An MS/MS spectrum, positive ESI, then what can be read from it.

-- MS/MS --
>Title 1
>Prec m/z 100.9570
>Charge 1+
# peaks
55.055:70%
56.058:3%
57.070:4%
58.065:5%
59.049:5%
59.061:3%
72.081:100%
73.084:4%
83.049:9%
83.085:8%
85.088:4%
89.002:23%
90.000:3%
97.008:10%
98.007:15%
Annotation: Unknown. Retention 0.2 min.

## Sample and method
Source given for the study: built environment
Mass spectrometer: Q Exactive
Sample metadata: extract: 50% ethanol; setting: office building; surface location: microwave handle; method: C18 positive ESI Q Exactive Plus; material: metal surface swab
Project: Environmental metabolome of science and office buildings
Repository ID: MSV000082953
